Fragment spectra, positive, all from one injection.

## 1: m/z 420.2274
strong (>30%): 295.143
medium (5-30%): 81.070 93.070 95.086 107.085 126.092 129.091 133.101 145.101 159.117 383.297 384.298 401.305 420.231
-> Fragments with one fitting formula: 159.117 C12H15+, 145.101 C11H13+, 126.092 C7H12NO+, 107.085 C8H11+, 95.086 C7H11+. Ranked ion formulas (unconfirmed): C25H30N3O3+ 0.17. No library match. Retention time: 230 s.

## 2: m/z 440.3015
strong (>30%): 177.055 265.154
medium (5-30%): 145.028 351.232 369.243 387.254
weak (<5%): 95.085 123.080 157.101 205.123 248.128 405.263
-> Tentative composition C24H42NO6+. A better scan would help confirm this. Retention time: 230 s.

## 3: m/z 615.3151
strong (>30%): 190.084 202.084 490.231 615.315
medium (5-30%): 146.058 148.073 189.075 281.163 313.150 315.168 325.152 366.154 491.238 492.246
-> Assigned ions: 492.246 C26H35N3NaO5+, 202.084 C10H13NNaO2+, 190.084 C9H13NNaO2+, 148.073 C7H11NNaO+. Tentatively Urobilinogen, CCC1=C(C)C(Cc2[nH]c(Cc3[nH]c(CC4NC(=O)C(C)=C4CC)c(C)c3CCC(=O)O)c(CCC(=O)O)c2C)NC1=O (C33H44N4O6, [M+Na]+). Retention time: 231 s.
Chance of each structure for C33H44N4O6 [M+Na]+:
- Urobilinogen, CCC1=C(C)C(Cc2[nH]c(Cc3[nH]c(CC4NC(=O)C(C)=C4CC)c(C)c3CCC(=O)O)c(CCC(=O)O)c2C)NC1=O: 67%
- CCC1=C(C)C(Cc2[nH]c(Cc3[nH]c(CC4NC(=O)C(CC)=C4C)c(C)c3CCC(=O)O)c(CCC(=O)O)c2C)NC1=O: 8%
- not listed: 25%

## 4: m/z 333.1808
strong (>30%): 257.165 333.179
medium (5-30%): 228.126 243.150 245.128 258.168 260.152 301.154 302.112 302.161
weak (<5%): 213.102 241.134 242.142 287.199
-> Losses from the precursor: CH4O to 301.154. Fragments: 301.154 C17H21N2O3+, 257.165 C16H21N2O+. Tentative composition C18H25N2O4+. Retention time: 232 s.

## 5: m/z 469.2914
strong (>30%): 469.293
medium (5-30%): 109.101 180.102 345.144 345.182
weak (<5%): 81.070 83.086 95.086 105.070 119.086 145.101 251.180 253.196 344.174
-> Fragments with one fitting formula: 145.101 C11H13+, 119.086 C9H11+, 109.101 C8H13+, 105.070 C8H9+, 81.070 C6H9+. Formula: undetermined. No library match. Retention time: 232 s.

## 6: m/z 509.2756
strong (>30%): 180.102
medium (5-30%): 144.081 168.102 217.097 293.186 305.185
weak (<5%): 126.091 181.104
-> Fragments with one fitting formula: 144.081 C10H10N+. Ranked ion formulas (unconfirmed): C28H37N4O5+ 0.14. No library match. Retention time: 235 s.

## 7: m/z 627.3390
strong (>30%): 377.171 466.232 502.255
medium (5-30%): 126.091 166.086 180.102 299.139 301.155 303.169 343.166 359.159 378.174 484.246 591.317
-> Losses from the precursor: 2 H2O to 591.317. Peaks explained: 502.255 C26H36N3O7+, 377.171 C19H25N2O6+, 180.102 C10H14NO2+. Tentative composition C33H47N4O8+. Retention time: 235 s.

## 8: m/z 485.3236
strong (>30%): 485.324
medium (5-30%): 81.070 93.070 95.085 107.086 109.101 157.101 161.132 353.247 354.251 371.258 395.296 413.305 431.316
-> Tentative composition C30H45O5+. A better scan would help confirm this. Retention time: 236 s.

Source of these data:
Source: Rattus norvegicus
MS platform: maXis
Material: feces
Method: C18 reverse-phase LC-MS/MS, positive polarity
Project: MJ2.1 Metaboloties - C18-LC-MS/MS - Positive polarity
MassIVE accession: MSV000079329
